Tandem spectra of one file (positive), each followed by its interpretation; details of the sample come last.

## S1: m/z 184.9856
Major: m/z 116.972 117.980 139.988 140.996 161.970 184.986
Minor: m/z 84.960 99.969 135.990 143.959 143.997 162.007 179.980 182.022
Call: Reads as inorganic or metal-containing ion. Confidence 0.80. Retention time: 852 s.

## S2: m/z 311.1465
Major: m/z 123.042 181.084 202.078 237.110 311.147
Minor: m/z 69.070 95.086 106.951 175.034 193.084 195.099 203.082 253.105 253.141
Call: Best ion formula, uncertain: C14H24NaO6+. Retention time: 850 s.

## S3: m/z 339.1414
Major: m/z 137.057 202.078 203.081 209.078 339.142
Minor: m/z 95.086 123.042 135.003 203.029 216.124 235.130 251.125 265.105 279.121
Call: Best ion formula, uncertain: C15H24NaO7+. Retention time: 851 s.

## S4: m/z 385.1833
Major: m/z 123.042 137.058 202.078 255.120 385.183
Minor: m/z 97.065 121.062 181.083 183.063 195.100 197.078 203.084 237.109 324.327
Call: Best ion formula, uncertain: C17H30NaO8+. Retention time: 848 s.

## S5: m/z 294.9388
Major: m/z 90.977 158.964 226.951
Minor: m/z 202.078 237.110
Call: Reads as inorganic or metal-containing ion. Confidence 0.80. Retention time: 851 s.

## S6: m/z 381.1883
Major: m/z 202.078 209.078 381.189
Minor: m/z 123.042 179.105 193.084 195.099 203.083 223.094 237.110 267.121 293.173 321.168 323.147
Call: Ion C18H30NaO7+, likely [M+Na]+ of C18H30O7; structure open. Retention time: 850 s.

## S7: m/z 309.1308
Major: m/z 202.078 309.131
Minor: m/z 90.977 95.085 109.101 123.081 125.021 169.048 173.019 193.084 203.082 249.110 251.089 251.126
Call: Best ion formula, uncertain: C14H22NaO6+. Retention time: 850 s.

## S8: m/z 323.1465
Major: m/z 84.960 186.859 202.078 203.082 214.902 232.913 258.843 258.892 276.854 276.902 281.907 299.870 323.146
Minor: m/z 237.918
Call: Best ion formula, uncertain: C15H24NaO6+. The call may need more than this one scan. Some main peaks are unassigned, so the spectrum may be mixed. Retention time: 852 s.

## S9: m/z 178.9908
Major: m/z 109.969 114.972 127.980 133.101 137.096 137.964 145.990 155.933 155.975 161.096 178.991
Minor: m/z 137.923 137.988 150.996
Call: Formula: undetermined. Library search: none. Retention time: 856 s.

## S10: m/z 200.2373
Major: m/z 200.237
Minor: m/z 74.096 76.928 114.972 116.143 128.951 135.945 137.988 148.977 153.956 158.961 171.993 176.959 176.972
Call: Best ion formula, uncertain: C13H30N+. The call may need more than this one scan. Retention time: 853 s.

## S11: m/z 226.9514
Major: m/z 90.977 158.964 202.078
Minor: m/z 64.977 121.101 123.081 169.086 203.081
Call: Likely salt cluster ion: C3HO4F3Na3+. Confidence 0.97. Retention time: 849 s.

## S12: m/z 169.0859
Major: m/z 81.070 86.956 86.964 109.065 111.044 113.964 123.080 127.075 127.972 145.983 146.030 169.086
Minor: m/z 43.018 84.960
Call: Ion C9H13O3+, likely [M+H]+ of C9H12O3; structure open. Confidence 0.80. Retention time: 853 s.
Peak assignments: 43.018 C2H3O+ | 81.070 C6H9+ loss of C3H4O3 | 109.065 C7H9O+ loss of C2H4O2 | 111.044 C6H7O2+ loss of C3H6O | 123.080 C8H11O+ loss of CH2O2 | 127.075 C7H11O2+ loss of C2H2O | 169.086 C9H13O3+ (precursor)

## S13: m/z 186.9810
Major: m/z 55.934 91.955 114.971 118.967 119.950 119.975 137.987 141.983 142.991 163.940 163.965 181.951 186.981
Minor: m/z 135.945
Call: Reads as inorganic or metal-containing ion. Confidence 0.80. Retention time: 854 s.

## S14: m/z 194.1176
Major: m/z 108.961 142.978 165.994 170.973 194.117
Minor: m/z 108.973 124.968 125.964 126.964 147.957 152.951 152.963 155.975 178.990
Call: Best ion formula, uncertain: C11H16NO2+. Some main peaks are unassigned, so the spectrum may be mixed. Retention time: 853 s.

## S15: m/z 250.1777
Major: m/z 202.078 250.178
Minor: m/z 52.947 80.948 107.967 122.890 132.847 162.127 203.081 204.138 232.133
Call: Composition C13H25NNaO2+; not identified further. This ion alone may not settle the call. Retention time: 848 s.

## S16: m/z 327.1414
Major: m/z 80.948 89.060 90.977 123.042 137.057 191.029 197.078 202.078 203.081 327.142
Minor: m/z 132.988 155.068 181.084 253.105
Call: Best ion formula, uncertain: C14H24NaO7+. Retention time: 850 s.

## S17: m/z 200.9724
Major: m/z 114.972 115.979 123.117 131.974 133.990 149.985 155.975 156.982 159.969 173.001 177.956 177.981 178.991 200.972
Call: Reads as inorganic or metal-containing ion. Confidence 0.80. Retention time: 857 s.

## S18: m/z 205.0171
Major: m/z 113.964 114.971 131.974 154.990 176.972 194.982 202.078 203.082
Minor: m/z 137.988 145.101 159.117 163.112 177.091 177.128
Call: Likely iron adduct ion: FeC7H9N4+. Confidence 0.83. Retention time: 857 s.

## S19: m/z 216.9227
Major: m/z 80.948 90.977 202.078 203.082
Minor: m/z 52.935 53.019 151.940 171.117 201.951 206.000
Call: Likely salt cluster ion: C2O2ClF3Na3+. Confidence 0.94. Retention time: 851 s.

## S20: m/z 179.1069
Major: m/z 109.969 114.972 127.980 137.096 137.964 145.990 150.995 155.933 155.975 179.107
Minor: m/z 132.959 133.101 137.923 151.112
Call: Composition C11H15O2+; not identified further. Some main peaks are unassigned, so the spectrum may be mixed. Retention time: 855 s.

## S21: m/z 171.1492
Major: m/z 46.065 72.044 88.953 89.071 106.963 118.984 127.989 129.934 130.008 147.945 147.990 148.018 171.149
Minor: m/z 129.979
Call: Ion C9H19N2O+, likely [M+H]+ of C9H18N2O; structure open. Retention time: 853 s.

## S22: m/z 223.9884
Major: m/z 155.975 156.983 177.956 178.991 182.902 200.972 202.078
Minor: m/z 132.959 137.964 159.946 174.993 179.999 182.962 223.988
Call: Reads as inorganic or metal-containing ion. Confidence 0.80. Retention time: 854 s.

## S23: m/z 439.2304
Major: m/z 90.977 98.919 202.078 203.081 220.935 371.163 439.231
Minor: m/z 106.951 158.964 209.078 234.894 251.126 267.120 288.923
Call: Best ion formula, uncertain: C21H36NaO8+. This scan alone may not settle the call. Retention time: 851 s.

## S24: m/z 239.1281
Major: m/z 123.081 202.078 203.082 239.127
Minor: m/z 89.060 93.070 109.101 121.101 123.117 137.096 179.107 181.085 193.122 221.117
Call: Best ion formula, uncertain: C13H19O4+. The call may need more than this one scan. Some main peaks are unassigned, so the spectrum may be mixed. Retention time: 855 s.

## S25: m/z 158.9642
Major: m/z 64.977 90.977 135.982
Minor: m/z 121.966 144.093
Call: Reads as inorganic or metal-containing ion. Confidence 0.80. Retention time: 849 s.

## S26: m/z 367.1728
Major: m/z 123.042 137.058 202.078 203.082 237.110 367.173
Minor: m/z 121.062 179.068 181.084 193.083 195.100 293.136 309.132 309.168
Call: Best ion formula, uncertain: C17H28NaO7+. This scan alone may not settle the call. Retention time: 848 s.

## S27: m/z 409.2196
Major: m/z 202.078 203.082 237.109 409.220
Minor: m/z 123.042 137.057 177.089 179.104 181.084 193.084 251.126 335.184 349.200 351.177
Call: Best ion formula, uncertain: C20H34NaO7+. This scan alone may not settle the call. Retention time: 849 s.

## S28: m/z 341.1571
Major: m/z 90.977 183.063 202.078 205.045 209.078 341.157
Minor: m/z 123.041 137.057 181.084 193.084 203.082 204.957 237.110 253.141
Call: Best ion formula, uncertain: C15H26NaO7+. This scan alone may not settle the call. Retention time: 851 s.

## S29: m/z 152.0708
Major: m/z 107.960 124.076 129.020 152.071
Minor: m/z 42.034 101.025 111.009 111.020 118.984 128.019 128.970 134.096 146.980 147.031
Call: Best ion formula, uncertain: C8H10NO2+. Retention time: 853 s.

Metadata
Listed for the study as a whole: Synechococcus, environmental samples
Acquired on: Orbitrap Exploris 480
This injection: method: Pos mode, MS2, Orbitrap Exploris 480, C18; material: marine DOM extract only
Dataset: DOM Interlab Ring Trial LCMS - Lab 26
Repository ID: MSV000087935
